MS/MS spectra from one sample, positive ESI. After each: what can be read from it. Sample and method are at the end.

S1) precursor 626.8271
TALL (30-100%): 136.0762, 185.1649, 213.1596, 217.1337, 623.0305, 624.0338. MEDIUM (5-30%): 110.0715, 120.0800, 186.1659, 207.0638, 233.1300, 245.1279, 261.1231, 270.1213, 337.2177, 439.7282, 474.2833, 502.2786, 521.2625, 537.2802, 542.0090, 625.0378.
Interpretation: By mass alone: 136.0762 C8H10NO+, 110.0715 C5H8N3+. Possible markers: 136.0762 (tyrosine immonium). Retention time: 4.4 min.

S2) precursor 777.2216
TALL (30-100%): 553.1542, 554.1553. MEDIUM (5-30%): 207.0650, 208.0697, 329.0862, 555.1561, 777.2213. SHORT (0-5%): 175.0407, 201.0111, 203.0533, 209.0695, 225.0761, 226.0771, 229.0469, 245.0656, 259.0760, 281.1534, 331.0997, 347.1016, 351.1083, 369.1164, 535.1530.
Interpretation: [M+Na]+ of C34H42O19; a weak lead is COc1cc(C=CC(=O)OC2OC(COC3OC(CO)C(O)C(O)C3O)C(OC(=O)C=Cc3cc(OC)c(O)c(OC)c3)C(O)C2O)cc(OC)c1O or something close to it. Class: Cinnamic acids and derivatives. Retention time: 4.4 min.
Peak formulas, by exact mass: 207.0650 C11H11O4+; 229.0469 C11H10NaO4+; 777.2213 C34H42NaO19+ (precursor)
Chance of each structure for C34H42O19 [M+Na]+: 1,2-Disinapoylgentiobiose, COc1cc(C=CC(=O)OC2OC(COC3OC(CO)C(O)C(O)C3O)C(O)C(O)C2OC(=O)C=Cc2cc(OC)c(O)c(OC)c2)cc(OC)c1O: 21%; Sibiricose A4, COc1cc(C=CC(=O)OC2C(CO)OC(OC3(CO)OC(CO)C(O)C3OC(=O)C=Cc3cc(OC)c(O)c(OC)c3)C(O)C2O)cc(OC)c1O: 7%; COc1cc(C=CC(=O)OCC2OC(OCC3OC(OC(=O)C=Cc4cc(OC)c(O)c(OC)c4)C(O)C(O)C3O)C(O)C(O)C2O)cc(OC)c1O: 6%; COc1cc(C=CC(=O)OC2OC(COC3OC(CO)C(O)C(O)C3O)C(OC(=O)C=Cc3cc(OC)c(O)c(OC)c3)C(O)C2O)cc(OC)c1O: 4%; 3',6-Disinapoylsucrose, COc1cc(C=CC(=O)OCC2OC(OC3(CO)OC(CO)C(O)C3OC(=O)C=Cc3cc(OC)c(O)c(OC)c3)C(O)C(O)C2O)cc(OC)c1O: 4%; none of these: 58%

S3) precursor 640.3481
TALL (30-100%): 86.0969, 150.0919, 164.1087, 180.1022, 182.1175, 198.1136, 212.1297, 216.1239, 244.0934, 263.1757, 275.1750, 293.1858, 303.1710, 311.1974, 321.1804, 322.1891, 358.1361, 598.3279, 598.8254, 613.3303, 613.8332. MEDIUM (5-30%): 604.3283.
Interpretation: Losses from the precursor: 2 H2O to 604.3283. By mass alone: 150.0919 C9H12NO+, 86.0969 C5H12N+. Possible markers: 86.0969 (leucine or isoleucine immonium). Retention time: 4.5 min.

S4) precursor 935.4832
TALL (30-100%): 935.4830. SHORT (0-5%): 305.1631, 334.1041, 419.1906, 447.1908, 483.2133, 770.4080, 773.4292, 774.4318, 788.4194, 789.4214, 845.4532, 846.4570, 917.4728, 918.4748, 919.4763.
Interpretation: Losses from the precursor: H2O to 917.4728, C6H10O5 to 773.4292. Retention time: 4.5 min.

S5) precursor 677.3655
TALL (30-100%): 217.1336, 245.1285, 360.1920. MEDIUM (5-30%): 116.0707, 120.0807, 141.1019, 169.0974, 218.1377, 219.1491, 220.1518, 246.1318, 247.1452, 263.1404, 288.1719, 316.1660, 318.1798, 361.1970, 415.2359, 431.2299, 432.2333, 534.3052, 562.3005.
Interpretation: Likely CC(NC(=O)C(NC(=O)C(N)Cc1ccccc1)C(C)C)C(=O)N1CCCC1C(=O)NC(Cc1ccccc1)C(=O)N1CCCC1C(=O)O or a close isomer (C36H48N6O7, [M+H]+). Class: Polypeptides. Retention time: 4.5 min.
Peak formulas, by exact mass: 116.0707 C5H10NO2+; 120.0807 C8H10N+; 141.1019 C7H13N2O+; 169.0974 C8H13N2O2+; 217.1336 C13H17N2O+; 219.1491 C13H19N2O+; 245.1285 C14H17N2O2+; 247.1452 C14H19N2O2+; 263.1404 C14H19N2O3+; 288.1719 C16H22N3O2+; 316.1660 C17H22N3O3+; 360.1920 C19H26N3O4+; 415.2359 C22H31N4O4+; 431.2299 C22H31N4O5+
Chance of each structure for C36H48N6O7 [M+H]+: CC(NC(=O)C(NC(=O)C(N)Cc1ccccc1)C(C)C)C(=O)N1CCCC1C(=O)NC(Cc1ccccc1)C(=O)N1CCCC1C(=O)O: 76%; none of these: 24%

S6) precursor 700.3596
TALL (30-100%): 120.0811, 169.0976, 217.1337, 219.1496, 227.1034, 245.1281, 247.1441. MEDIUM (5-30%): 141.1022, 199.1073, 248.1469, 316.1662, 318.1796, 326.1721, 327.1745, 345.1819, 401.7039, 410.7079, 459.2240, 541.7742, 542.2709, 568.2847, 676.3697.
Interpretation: By mass alone: 169.0976 C8H13N2O2+, 120.0811 C8H10N+. Possible markers: 120.0811 (phenylalanine immonium). Retention time: 4.6 min.

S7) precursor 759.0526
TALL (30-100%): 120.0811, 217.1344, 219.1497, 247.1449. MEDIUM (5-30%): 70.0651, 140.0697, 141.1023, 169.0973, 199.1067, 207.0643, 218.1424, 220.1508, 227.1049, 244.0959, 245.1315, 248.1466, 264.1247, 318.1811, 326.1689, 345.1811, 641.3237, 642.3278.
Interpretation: By mass alone: 120.0811 C8H10N+, 70.0651 C4H8N+. Possible markers: 120.0811 (phenylalanine immonium). Retention time: 4.6 min.

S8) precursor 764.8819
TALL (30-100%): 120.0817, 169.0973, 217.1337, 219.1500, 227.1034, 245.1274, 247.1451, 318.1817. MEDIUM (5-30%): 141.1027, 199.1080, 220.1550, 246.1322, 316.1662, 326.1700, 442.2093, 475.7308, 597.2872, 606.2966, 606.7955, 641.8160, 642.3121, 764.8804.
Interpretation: By mass alone: 141.1027 C7H13N2O+, 120.0817 C8H10N+. Possible markers: 120.0817 (phenylalanine immonium). Retention time: 4.7 min.

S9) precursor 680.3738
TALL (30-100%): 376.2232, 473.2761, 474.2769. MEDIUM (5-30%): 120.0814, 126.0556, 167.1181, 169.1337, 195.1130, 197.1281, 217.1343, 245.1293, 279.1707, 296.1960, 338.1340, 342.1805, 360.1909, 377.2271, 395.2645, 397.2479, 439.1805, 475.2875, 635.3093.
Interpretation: By mass alone: 126.0556 C6H8NO2+, 120.0814 C8H10N+. Possible markers: 120.0814 (phenylalanine immonium). Retention time: 5.0 min.

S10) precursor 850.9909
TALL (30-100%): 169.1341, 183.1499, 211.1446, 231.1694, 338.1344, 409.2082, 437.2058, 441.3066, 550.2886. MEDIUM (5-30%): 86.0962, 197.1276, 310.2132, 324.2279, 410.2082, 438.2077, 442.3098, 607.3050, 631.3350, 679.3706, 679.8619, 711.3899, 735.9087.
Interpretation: By mass alone: 169.1341 C9H17N2O+, 86.0962 C5H12N+. Possible markers: 86.0962 (leucine or isoleucine immonium). Retention time: 5.3 min.

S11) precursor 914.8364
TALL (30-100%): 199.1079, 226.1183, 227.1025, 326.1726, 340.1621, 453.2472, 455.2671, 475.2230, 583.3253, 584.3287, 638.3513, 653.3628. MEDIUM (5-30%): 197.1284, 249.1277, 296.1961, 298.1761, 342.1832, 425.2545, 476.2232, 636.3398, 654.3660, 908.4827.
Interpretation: Unknown. Retention time: 5.3 min.

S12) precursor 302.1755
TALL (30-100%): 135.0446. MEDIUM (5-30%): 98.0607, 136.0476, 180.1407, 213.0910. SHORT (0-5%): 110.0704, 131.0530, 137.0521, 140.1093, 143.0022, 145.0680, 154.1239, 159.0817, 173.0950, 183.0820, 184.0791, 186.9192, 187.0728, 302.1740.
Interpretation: Composition C18H24NO3+; not identified further. A better scan would help confirm this. Retention time: 6.4 min.
Peak formulas, by exact mass: 98.0607 C5H8NO+; 135.0446 C8H7O2+; 154.1239 C9H16NO+; 213.0910 C14H13O2+; 302.1740 C18H24NO3+ (precursor)

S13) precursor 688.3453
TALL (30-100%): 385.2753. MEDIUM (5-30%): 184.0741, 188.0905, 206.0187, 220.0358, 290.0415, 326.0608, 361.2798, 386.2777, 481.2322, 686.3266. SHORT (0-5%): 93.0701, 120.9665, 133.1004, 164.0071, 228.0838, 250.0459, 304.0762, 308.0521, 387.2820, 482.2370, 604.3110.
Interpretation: Tentative composition C33H55NO12P+. A better scan would help confirm this. Retention time: 6.7 min.
Peak formulas, by exact mass: 184.0741 C5H15NO4P+; 385.2753 C25H37O3+
Chance of each structure for C33H54NO12P [M+H]+: CCC=CCC=CCC=CCC=CCC=CCC=CCCC(=O)OC(CO)COP(=O)(O)OCCNCC1(O)OCC(O)C(O)C1O: 24%; CCC=CCC=CCC=CCC=CCC=CCC=CCCC(=O)OCC(O)COP(=O)(O)OCCNCC1(O)OCC(O)C(O)C1O: 21%; none of these: 55%

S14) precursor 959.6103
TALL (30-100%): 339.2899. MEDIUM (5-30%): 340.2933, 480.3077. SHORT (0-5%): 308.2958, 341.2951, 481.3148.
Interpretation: Tentative composition C46H93N2O14P2+. Class: Glycerophospholipids. Retention time: 7.1 min.
Peak formulas, by exact mass: 339.2899 C21H39O3+

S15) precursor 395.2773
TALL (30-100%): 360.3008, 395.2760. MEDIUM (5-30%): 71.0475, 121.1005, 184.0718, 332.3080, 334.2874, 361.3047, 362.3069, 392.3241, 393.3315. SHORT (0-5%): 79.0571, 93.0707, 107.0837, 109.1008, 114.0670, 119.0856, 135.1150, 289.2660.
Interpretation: By mass alone: 119.0856 C9H11+, 109.1008 C8H13+, 93.0707 C7H9+. Retention time: 7.6 min.

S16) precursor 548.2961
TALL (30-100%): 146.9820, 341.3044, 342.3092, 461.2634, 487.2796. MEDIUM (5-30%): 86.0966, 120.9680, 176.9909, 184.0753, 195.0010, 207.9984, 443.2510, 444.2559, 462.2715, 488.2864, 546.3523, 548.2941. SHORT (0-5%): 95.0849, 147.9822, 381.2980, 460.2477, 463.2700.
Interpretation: Composition C24H48NNaO9P+; not identified further. Class: Glycerophospholipids. Retention time: 7.6 min.
Peak formulas, by exact mass: 86.0966 C5H12N+; 95.0849 C7H11+; 120.9680 C2H2O4P+; 146.9820 C2H5NaO4P+; 184.0753 C12H10NO+; 207.9984 C3H8NNaO6P+; 341.3044 C21H41O3+; 381.2980 C21H42NaO4+; 487.2796 C23H45NaO7P+; 548.2941 C24H48NNaO9P+ (precursor)

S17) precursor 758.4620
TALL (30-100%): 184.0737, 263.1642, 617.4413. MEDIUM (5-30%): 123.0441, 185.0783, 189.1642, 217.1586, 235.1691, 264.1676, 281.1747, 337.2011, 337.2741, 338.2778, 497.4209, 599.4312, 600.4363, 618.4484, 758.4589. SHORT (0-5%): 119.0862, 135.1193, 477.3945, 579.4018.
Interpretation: Tentative composition C39H69NO11P+. Class: Glycerophospholipids. Retention time: 8.0 min.
Peak formulas, by exact mass: 123.0441 C7H7O2+; 184.0737 C5H15NO4P+; 189.1642 C14H21+; 217.1586 C15H21O+; 235.1691 C15H23O2+; 263.1642 C16H23O3+; 281.1747 C16H25O4+; 337.2011 C19H29O5+; 337.2741 C21H37O3+; 477.3945 C30H53O4+; 497.4209 C30H57O5+; 579.4018 C30H60O8P+; 618.4484 C33H65NO7P+; 758.4589 C39H69NO11P+ (precursor)

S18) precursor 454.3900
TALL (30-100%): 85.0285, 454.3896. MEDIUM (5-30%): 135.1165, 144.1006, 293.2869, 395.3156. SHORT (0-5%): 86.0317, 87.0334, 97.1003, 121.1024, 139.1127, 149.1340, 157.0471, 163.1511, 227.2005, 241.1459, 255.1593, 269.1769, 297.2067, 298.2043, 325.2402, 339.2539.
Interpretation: A weak lead: CAR 20:1, C27H52NO4, [M]+. Retention time: 8.3 min.
Peak formulas, by exact mass: 85.0285 C4H5O2+; 135.1165 C10H15+; 297.2067 C17H29O4+; 395.3156 C24H43O4+; 454.3896 C27H52NO4+ (precursor)

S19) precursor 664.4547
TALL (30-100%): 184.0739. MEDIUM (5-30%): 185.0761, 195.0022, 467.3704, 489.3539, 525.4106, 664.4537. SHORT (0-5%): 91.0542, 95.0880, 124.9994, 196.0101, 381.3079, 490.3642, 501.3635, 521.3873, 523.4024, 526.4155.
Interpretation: Tentative composition C34H67NO9P+. Retention time: 8.3 min.
Peak formulas, by exact mass: 184.0739 C5H15NO4P+; 664.4537 C34H67NO9P+ (precursor)

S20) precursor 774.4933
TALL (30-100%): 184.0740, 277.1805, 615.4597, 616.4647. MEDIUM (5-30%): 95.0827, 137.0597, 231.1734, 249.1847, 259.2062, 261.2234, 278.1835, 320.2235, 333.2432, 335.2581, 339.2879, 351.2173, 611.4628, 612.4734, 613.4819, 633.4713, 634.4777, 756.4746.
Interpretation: Unassigned. Retention time: 8.5 min.

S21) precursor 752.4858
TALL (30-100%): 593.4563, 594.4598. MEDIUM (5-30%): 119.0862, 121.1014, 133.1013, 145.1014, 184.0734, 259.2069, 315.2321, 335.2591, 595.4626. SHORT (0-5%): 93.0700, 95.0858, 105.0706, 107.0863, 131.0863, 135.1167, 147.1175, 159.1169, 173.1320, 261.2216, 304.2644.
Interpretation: Tentative composition C41H71NO9P+. Retention time: 8.6 min.
Peak formulas, by exact mass: 95.0858 C7H11+; 119.0862 C9H11+; 121.1014 C9H13+; 131.0863 C10H11+; 133.1013 C10H13+; 145.1014 C11H13+; 147.1175 C11H15+; 159.1169 C12H15+; 184.0734 C5H15NO4P+; 259.2069 C18H27O+; 315.2321 C21H31O2+; 335.2591 C21H35O3+

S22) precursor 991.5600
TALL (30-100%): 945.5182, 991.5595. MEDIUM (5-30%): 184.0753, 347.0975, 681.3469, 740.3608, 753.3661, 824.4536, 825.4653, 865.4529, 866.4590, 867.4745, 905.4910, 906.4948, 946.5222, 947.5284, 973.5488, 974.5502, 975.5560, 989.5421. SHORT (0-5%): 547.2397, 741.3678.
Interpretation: Losses from the precursor: H2O to 973.5488, C2H6O to 945.5182. Retention time: 8.6 min.

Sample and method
Source given for the study: food metagenome
MS platform: maXis
Preparation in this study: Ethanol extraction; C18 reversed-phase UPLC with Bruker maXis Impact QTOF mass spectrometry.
Extract: ethanol
Method: C18 RP-UPLC, Bruker maXis Impact QTOF
Material: food
Dataset: ONR - Human Diet - QTOF
